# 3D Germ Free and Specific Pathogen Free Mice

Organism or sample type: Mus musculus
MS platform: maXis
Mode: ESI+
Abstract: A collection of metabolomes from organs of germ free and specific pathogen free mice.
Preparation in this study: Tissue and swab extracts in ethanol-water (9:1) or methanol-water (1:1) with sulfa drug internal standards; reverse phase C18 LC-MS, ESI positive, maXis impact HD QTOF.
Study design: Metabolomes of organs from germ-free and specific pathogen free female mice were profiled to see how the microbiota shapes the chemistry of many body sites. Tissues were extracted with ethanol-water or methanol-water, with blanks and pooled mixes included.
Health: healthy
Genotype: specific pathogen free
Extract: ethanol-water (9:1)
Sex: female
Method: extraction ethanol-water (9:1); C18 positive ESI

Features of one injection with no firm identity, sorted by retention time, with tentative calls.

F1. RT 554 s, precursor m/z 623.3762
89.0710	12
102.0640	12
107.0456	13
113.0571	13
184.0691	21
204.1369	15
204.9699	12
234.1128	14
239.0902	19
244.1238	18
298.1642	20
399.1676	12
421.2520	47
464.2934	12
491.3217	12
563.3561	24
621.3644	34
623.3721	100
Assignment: Losses from the precursor: C2H4O2 to 563.3561. Low-mass fragments fit 89.0710 C3H9N2O+. Formula: undetermined. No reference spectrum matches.

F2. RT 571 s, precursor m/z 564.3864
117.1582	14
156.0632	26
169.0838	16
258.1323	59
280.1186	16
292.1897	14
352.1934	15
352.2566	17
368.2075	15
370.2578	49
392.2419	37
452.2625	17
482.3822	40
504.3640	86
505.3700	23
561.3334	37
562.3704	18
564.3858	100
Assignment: Losses from the precursor: C2H4O2 to 504.3640. Formula: undetermined. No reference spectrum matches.

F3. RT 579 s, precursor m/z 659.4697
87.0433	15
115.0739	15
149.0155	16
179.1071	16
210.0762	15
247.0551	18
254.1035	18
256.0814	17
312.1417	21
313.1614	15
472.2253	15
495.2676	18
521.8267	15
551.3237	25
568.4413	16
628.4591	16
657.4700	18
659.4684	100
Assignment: Best ion formula, uncertain: C34H68NaO10+. This ion alone may not settle the call.

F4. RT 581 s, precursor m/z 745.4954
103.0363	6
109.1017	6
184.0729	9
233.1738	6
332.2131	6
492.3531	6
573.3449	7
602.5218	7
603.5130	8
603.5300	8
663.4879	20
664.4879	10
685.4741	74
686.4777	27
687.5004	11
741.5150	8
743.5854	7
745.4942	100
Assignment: Losses from the precursor: C2H4O2 to 685.4741. Low-mass fragments fit 109.1017 C8H13+. Formula: undetermined. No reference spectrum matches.

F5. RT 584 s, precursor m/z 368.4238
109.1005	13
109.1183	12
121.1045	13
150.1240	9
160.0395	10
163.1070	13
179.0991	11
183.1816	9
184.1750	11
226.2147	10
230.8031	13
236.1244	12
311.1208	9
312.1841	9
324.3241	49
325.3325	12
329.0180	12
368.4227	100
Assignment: Best ion formula, uncertain: C25H54N+. A better scan would help confirm this. Some main peaks are unassigned, so the spectrum may be mixed.

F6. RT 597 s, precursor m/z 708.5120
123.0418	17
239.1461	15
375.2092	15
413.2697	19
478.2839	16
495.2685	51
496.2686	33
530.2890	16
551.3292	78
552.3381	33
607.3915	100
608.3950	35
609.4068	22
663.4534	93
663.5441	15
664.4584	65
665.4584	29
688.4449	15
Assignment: Best ion formula, uncertain: C49H67NNaO+. A better scan would help confirm this.
Peak assignments: m/z 665.4584 C46H60NNaO+• | m/z 664.4584 C47H61NaO+• | m/z 663.4534 C47H60NaO+ | m/z 609.4068 C43H54NaO+ | m/z 607.3915 C43H52NaO+ | m/z 552.3381 C39H45NaO+• | m/z 551.3292 C39H44NaO+ | m/z 495.2685 C35H36NaO+

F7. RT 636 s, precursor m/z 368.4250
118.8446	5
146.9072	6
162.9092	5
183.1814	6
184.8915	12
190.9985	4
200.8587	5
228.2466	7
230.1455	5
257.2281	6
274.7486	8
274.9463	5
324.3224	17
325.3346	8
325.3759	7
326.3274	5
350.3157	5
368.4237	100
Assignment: Best ion formula, uncertain: C25H54N+. A better scan would help confirm this.

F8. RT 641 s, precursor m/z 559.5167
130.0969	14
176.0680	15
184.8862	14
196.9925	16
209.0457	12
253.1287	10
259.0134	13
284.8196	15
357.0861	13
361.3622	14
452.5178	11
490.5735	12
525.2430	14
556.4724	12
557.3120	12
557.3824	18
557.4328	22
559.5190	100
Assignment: Best ion formula, uncertain: C34H68N2NaO2+. This ion alone may not settle the call.

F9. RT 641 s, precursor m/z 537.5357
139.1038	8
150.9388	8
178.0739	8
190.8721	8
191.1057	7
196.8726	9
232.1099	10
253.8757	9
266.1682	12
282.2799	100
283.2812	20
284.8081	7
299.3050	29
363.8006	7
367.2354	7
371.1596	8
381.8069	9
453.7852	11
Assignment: Best ion formula, uncertain: C34H69N2O2+.
Structure candidates for C34H68N2O2 [M+H]+, most likely first: N-[2-(hexadecanoylamino)ethyl]hexadecanamide, CCCCCCCCCCCCCCCC(=O)NCCNC(=O)CCCCCCCCCCCCCCC, p=29% | not listed, p=71%
Peak assignments: m/z 299.3050 C18H39N2O+ | m/z 282.2799 C18H36NO+

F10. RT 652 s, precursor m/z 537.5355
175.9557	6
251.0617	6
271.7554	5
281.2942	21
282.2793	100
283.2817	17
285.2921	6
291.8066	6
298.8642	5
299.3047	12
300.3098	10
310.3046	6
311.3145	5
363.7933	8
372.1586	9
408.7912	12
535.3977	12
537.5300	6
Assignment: C34H69N2O2+; most likely C34H68N2O2 as [M+H]+. No structure assigned. Likely class: Fatty Acyls.
Structure candidates for C34H68N2O2 [M+H]+, most likely first: N-[2-(hexadecanoylamino)ethyl]hexadecanamide, CCCCCCCCCCCCCCCC(=O)NCCNC(=O)CCCCCCCCCCCCCCC, p=22% | 2-hexyl-N-[2-(2-hexyldecanoylamino)ethyl]decanamide, CCCCCCCCC(CCCCCC)C(=O)NCCNC(=O)C(CCCCCC)CCCCCCCC, p=4% | not listed, p=74%
Peak assignments: m/z 537.5300 C34H69N2O2+ (precursor) | m/z 299.3047 C18H39N2O+ | m/z 282.2793 C18H36NO+ | m/z 281.2942 C18H37N2+

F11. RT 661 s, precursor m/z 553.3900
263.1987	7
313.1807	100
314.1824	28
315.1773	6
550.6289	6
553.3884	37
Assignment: Best ion formula, uncertain: C30H58NaO5S+.
Structure candidates for C30H58O5S [M+Na]+, most likely first: Didodecyl 3,3'-sulphinylbispropionate, CCCCCCCCCCCCOC(=O)CC[S+]([O-])CCC(=O)OCCCCCCCCCCCC, p=37% | not listed, p=63%
Peak assignments: m/z 553.3884 C30H58NaO5S+ (precursor) | m/z 313.1807 C15H30NaO3S+ | m/z 263.1987 C15H28NaO2+

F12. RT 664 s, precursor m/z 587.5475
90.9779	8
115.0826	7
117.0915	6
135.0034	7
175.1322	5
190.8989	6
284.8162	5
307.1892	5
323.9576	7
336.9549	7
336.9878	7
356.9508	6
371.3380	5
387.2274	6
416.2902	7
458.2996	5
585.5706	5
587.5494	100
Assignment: Best ion formula, uncertain: C36H72N2NaO2+. This ion alone may not settle the call.

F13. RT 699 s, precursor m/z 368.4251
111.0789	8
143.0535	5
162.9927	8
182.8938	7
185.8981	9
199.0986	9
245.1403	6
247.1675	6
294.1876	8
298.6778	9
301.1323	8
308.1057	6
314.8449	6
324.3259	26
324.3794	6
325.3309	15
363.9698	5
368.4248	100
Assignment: Best ion formula, uncertain: C25H54N+. A better scan would help confirm this.

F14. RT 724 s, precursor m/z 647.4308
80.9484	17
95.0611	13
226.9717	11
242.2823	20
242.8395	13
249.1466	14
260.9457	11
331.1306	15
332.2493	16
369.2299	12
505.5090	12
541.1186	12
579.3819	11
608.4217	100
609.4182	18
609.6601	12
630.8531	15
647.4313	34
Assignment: Low-mass fragments fit 95.0611 C5H7N2+. Formula: undetermined. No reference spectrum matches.

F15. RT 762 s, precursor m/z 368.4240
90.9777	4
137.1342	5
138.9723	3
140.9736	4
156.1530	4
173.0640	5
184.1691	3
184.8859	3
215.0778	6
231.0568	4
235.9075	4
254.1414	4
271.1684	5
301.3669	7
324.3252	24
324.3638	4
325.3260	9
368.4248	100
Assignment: Best ion formula, uncertain: C25H54N+.
